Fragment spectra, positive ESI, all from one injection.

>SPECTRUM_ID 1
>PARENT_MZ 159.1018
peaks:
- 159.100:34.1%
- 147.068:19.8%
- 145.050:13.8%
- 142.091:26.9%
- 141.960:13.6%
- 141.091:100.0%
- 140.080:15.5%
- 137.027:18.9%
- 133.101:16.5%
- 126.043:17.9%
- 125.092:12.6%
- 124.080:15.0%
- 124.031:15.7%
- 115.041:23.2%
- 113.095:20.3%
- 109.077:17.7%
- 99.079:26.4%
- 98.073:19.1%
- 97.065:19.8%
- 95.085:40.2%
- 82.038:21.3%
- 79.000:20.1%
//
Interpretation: Ion formula C8H15O3+; adduct and structure open. Much of the strong signal is not assigned to this ion. Observed at 73 s.

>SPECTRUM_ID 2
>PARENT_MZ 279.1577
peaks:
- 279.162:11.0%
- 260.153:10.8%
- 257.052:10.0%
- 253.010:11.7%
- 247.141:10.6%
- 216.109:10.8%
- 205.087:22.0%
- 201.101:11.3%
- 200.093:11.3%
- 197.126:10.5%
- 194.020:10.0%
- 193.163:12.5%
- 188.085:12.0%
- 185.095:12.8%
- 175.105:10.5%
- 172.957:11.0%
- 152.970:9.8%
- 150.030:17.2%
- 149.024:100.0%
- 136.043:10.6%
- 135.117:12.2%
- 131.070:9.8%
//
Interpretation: Ion formula C16H23O4+; adduct and structure open. A better scan would help confirm this. Observed at 76 s.

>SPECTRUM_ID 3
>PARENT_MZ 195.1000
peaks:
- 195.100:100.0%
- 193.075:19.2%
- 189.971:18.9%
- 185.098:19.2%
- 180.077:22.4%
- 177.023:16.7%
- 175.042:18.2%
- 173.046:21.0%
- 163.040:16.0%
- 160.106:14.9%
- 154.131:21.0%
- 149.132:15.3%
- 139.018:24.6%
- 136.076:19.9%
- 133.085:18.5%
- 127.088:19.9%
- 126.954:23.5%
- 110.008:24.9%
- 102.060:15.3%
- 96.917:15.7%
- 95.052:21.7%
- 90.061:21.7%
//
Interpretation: Ion formula C9H16NaO3+; adduct and structure open. This ion alone may not settle the call. Much of the strong signal is not assigned to this ion. Observed at 72 s.

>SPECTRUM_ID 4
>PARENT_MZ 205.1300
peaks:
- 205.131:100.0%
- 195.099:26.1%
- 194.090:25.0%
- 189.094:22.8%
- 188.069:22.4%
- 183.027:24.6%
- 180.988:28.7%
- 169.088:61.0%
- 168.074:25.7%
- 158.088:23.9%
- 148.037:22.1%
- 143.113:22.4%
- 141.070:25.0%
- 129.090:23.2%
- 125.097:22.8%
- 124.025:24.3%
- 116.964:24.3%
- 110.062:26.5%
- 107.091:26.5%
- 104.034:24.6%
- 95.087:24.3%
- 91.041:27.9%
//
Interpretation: Low-mass fragments fit 125.097 C8H13O+, 104.034 C3H6NO3+. Observed at 72 s.

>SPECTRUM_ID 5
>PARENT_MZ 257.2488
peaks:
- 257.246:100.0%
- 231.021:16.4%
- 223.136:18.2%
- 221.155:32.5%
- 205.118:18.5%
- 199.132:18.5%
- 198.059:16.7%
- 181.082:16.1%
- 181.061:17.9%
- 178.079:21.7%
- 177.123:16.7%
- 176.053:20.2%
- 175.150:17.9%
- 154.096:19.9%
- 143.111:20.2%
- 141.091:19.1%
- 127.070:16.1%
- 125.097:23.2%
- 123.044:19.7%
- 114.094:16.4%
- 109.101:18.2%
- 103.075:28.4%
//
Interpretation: Tentative composition C16H33O2+. A better scan would help confirm this. Much of the strong signal is not assigned to this ion. Observed at 73 s.

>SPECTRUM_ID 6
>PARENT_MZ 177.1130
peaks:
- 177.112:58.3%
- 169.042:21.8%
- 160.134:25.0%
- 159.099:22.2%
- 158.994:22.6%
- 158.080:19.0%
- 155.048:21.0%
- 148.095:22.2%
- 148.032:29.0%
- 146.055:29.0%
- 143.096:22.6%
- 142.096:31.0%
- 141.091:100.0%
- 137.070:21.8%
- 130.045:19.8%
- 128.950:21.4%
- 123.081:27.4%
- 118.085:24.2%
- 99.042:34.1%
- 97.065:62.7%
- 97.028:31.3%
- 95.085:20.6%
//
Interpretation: Ion C8H17O4+, likely [M+H]+ of C8H16O4; structure open. Much of the strong signal is not assigned to this ion. Observed at 72 s.

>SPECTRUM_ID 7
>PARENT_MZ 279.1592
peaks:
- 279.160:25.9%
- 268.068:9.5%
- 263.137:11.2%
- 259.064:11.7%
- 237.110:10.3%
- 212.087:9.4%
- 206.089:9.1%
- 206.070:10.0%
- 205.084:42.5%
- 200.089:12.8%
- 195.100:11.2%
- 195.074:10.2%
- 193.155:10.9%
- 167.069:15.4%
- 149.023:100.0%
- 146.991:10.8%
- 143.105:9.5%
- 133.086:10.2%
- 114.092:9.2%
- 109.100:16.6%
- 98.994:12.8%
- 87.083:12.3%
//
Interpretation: Tentatively Dibutyl phthalate, CCCCOC(=O)c1ccccc1C(=O)OCCCC or a related isomer (C16H22O4, [M+H]+). Likely class: Benzene and substituted derivatives. Observed at 78 s.
Peak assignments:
  279.160 = C16H23O4+ (precursor)
  195.100 = C11H15O3+ (C5H8O lost)
  167.069 = C9H11O3+
  149.023 = C8H5O3+
  109.100 = C8H13+
Structure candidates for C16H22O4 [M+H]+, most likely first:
  Dibutyl phthalate, CCCCOC(=O)c1ccccc1C(=O)OCCCC: 0.24
  Butyl isobutyl phthalate, CCCCOC(=O)c1ccccc1C(=O)OCC(C)C: 0.06
  Octyl hydrogen phthalate, CCCCCCCCOC(=O)c1ccccc1C(=O)O: 0.03
  none of these: 0.67

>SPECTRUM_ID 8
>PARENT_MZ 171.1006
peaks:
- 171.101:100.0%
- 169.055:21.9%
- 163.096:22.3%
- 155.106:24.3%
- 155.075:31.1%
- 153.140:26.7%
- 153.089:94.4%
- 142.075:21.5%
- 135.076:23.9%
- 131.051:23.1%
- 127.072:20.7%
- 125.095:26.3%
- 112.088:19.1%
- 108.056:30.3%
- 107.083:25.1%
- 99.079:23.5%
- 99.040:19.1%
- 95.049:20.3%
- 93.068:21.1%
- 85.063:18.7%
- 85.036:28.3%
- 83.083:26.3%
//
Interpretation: Ion formula C9H15O3+; adduct and structure open. A better scan would help confirm this. Much of the strong signal is not assigned to this ion. Observed at 73 s.

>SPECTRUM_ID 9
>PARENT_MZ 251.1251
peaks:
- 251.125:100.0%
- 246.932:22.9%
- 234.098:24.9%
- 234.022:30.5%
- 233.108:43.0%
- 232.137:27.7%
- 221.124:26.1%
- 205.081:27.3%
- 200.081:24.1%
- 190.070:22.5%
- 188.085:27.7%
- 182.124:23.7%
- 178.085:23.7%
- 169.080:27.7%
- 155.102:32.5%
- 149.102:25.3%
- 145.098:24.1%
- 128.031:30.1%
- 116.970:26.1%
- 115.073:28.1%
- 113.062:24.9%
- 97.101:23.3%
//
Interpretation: Tentative composition C12H20NaO4+. A better scan would help confirm this. Much of the strong signal is not assigned to this ion. Observed at 75 s.

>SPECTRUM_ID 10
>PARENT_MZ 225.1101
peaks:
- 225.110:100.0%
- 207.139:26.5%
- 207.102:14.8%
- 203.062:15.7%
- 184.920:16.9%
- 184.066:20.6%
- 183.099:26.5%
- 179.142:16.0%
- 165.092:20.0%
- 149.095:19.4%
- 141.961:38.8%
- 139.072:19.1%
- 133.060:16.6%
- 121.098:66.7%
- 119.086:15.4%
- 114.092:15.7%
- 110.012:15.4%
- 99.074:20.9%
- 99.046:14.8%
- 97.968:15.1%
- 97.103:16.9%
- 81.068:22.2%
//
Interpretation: Tentative composition C10H18NaO4+. Observed at 71 s.

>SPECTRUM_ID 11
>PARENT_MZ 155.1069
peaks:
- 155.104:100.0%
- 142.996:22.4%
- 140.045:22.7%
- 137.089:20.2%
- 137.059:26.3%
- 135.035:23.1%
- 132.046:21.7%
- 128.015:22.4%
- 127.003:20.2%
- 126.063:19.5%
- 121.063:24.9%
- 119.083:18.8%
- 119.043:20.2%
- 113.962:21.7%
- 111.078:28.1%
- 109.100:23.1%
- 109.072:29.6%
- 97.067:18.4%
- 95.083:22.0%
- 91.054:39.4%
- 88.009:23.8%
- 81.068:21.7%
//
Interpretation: Precursor loses CH2O2 to 109.100. Observed at 73 s.

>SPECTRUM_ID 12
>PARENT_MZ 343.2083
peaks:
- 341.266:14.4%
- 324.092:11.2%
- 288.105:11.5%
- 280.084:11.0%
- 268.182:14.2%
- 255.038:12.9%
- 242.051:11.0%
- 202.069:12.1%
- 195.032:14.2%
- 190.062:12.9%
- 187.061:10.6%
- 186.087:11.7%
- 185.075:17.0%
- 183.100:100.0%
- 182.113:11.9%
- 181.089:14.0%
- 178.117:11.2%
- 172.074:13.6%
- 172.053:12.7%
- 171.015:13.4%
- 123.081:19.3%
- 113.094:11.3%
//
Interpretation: Tentative composition C16H32NaO6+. A better scan would help confirm this. Observed at 73 s.

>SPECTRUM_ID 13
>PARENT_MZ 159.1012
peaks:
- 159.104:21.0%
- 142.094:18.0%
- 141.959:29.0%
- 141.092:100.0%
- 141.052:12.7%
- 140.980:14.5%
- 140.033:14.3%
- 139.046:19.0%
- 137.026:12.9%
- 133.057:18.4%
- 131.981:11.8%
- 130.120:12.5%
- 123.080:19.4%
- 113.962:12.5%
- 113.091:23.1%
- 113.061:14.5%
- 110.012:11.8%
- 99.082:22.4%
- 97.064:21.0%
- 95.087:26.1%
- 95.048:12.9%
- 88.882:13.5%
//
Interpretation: Tentative composition C8H15O3+. Much of the strong signal is not assigned to this ion. Observed at 74 s.

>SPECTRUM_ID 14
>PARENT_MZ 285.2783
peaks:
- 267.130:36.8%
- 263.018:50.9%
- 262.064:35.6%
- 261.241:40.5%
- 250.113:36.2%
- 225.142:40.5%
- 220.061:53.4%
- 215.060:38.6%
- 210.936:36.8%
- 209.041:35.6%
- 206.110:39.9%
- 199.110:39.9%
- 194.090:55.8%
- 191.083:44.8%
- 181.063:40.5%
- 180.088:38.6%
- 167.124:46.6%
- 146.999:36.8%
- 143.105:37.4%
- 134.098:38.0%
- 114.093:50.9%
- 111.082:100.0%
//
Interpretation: Tentative composition C18H37O2+. A better scan would help confirm this. Much of the strong signal is not assigned to this ion. Observed at 72 s.

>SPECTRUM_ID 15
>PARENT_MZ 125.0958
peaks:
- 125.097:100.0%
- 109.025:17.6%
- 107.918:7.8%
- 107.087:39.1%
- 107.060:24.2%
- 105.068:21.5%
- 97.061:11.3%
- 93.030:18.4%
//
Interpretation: Tentative composition C8H13O+. A better scan would help confirm this. Observed at 76 s.

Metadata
Listed for the study as a whole: Homo sapiens, environmental samples
Instrument: maXis
Preparation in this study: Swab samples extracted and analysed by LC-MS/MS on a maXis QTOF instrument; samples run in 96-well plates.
Material: house wall surface
Study: Amazon skin and environmental samples
Tags: Amazon, skin, environment
